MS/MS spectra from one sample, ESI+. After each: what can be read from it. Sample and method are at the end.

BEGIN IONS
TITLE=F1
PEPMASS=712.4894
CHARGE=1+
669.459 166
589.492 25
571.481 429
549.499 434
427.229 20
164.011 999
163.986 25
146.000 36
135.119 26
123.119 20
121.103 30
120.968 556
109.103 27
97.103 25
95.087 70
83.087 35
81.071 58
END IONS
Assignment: Likely formula C37H72NO8P ([M+Na]+, ion C37H72NNaO8P+). Retention time: 14.0 min.
Fragment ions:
  120.968 = C2H2O4P+
  549.499 = C32H70O4P+
  571.481 = C32H69NaO4P+

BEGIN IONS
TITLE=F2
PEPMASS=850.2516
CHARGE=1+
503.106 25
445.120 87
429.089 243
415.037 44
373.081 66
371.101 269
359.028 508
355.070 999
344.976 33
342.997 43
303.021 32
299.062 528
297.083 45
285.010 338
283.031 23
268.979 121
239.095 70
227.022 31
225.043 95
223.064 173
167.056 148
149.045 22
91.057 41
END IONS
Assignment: Likely siloxane background ion. Retention time: 13.8 min.

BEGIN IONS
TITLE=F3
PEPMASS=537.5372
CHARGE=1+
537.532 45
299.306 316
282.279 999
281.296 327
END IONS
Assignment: [M+H]+ of C34H68N2O2; probably N-[2-(hexadecanoylamino)ethyl]hexadecanamide, CCCCCCCCCCCCCCCC(=O)NCCNC(=O)CCCCCCCCCCCCCCC or a near isomer. Likely class: Fatty Acyls. Retention time: 13.9 min.
Chance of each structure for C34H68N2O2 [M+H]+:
  73% N-[2-(hexadecanoylamino)ethyl]hexadecanamide, CCCCCCCCCCCCCCCC(=O)NCCNC(=O)CCCCCCCCCCCCCCC
  4% 2-hexyl-N-[2-(2-hexyldecanoylamino)ethyl]decanamide, CCCCCCCCC(CCCCCC)C(=O)NCCNC(=O)C(CCCCCC)CCCCCCCC
  23% none of these
Fragment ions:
  282.279 = C18H36NO+
  299.306 = C18H39N2O+
  537.532 = C34H69N2O2+ (precursor)

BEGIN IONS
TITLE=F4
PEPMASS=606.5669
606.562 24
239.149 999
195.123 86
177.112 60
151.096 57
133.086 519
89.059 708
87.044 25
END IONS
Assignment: Best ion formula, uncertain: C35H76NO6+. Retention time: 13.9 min.
Chance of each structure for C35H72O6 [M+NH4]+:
  17% CCCCCCCCCCCCCCCCCCCCCCCCCOCCOCCOCCOCCOCCO (in silico)
  83% none of these
Fragment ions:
  151.096 = C6H15O4+
  195.123 = C8H19O5+
  239.149 = C10H23O6+
  606.562 = C35H76NO6+ (precursor)

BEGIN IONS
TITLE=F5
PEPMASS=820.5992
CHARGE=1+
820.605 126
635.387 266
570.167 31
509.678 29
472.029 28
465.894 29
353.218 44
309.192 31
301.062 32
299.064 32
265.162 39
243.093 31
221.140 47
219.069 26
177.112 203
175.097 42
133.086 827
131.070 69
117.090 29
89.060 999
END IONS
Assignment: Low-mass fragments fit 131.070 C6H11O3+, 89.060 C4H9O2+. Commonly read as 89.060 (polyethylene glycol unit), though other structures fit. No confident formula. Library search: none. Retention time: 13.8 min.

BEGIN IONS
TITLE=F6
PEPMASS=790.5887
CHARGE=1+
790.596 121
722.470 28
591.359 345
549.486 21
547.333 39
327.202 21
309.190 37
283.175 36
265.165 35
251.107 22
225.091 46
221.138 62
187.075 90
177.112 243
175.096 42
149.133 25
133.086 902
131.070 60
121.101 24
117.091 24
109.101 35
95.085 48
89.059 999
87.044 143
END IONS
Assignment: Likely formula C39H80O14 ([M+NH4]+, ion C39H84NO14+). Likely class: Organooxygen compounds. Retention time: 13.8 min.
Chance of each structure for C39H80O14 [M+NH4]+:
  30% CCCCCCCCCCCCCOCCOCCOCCOCCOCCOCCOCCOCCOCCOCCOCCOCCOCCO
  4% CCCCCCCCCCCC(C)OCCOCCOCCOCCOCCOCCOCCOCCOCCOCCOCCOCCOCCO (in silico)
  4% CC(C)CCCCCCCCCCOCCOCCOCCOCCOCCOCCOCCOCCOCCOCCOCCOCCOCCO
  62% none of these
Fragment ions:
  87.044 = C4H7O2+
  89.059 = C4H9O2+
  95.085 = C7H11+
  131.070 = C6H11O3+
  175.096 = C8H15O4+
  187.075 = C12H11O2+
  221.138 = C10H21O5+
  225.091 = C15H13O2+
  591.359 = C26H55O14+
  790.596 = C39H84NO14+ (precursor)

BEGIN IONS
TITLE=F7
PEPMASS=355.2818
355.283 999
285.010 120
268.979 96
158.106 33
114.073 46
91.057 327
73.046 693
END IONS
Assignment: Likely siloxane background ion. Retention time: 13.8 min.

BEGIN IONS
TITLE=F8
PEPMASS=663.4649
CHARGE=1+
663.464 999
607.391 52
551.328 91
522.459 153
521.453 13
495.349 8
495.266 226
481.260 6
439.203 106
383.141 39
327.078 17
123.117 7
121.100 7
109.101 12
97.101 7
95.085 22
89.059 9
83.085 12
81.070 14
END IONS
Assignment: Low-mass fragments fit 109.101 C8H13+, 95.085 C7H11+, 83.085 C6H11+, 81.070 C6H9+. No confident formula. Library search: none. Retention time: 14.0 min.

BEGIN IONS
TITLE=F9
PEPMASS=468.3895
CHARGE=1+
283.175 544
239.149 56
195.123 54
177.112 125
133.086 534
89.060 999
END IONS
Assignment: Likely formula C24H50O7 ([M+NH4]+, ion C24H54NO7+). Likely class: Organooxygen compounds. Retention time: 13.8 min.
Chance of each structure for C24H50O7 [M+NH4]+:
  38% Hexaethylene glycol monododecyl ether, CCCCCCCCCCCCOCCOCCOCCOCCOCCOCCO
  5% CCCCCCCCCCC(C)OCCOCCOCCOCCOCCOCCO (in silico)
  57% none of these
Fragment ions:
  195.123 = C8H19O5+
  239.149 = C10H23O6+
  283.175 = C12H27O7+

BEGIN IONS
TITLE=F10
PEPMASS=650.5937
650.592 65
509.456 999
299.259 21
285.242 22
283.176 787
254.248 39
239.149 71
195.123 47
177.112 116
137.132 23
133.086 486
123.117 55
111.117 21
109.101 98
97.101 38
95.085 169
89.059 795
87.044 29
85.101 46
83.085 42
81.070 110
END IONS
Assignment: Low-mass fragments fit 123.117 C9H15+, 109.101 C8H13+, 95.085 C7H11+, 89.059 C4H9O2+, 81.070 C6H9+. Commonly read as 89.059 (polyethylene glycol unit), though other structures fit. No confident formula. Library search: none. Retention time: 13.8 min.

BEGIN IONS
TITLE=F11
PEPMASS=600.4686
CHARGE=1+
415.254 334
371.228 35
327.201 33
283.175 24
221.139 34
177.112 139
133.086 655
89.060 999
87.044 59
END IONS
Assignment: [M+NH4]+ of C30H62O10; probably Polidocanol, CCCCCCCCCCCCOCCOCCOCCOCCOCCOCCOCCOCCOCCO or a near isomer. Likely class: Organooxygen compounds. Retention time: 13.8 min.
Chance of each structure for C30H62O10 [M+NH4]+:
  86% Polidocanol, CCCCCCCCCCCCOCCOCCOCCOCCOCCOCCOCCOCCOCCO
  14% none of these
Fragment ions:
  87.044 = C4H7O2+
  89.060 = C4H9O2+
  415.254 = C18H39O10+

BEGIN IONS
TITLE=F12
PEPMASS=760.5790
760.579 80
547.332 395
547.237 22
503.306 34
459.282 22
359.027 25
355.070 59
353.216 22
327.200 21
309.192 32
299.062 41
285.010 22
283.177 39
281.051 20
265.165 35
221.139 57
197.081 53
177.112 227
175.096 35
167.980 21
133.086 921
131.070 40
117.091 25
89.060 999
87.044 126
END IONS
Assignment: Likely formula C38H78O13 ([M+NH4]+, ion C38H82NO13+). Likely class: Organooxygen compounds. Retention time: 13.9 min.
Chance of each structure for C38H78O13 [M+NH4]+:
  36% CCCCCCCCCCCCCCOCCOCCOCCOCCOCCOCCOCCOCCOCCOCCOCCOCCO
  3% CCCCCCCCCCCCC(C)OCCOCCOCCOCCOCCOCCOCCOCCOCCOCCOCCOCCO (in silico)
  61% none of these
Fragment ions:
  87.044 = C4H7O2+
  89.060 = C4H9O2+
  131.070 = C6H11O3+
  197.081 = C10H13O4+
  221.139 = C10H21O5+
  547.332 = C24H51O13+
  760.579 = C38H82NO13+ (precursor)

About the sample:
MS platform: Orbitrap ID-X
Method: Orbitrap ID-X LC-MS/MS
Run type: blank
Study: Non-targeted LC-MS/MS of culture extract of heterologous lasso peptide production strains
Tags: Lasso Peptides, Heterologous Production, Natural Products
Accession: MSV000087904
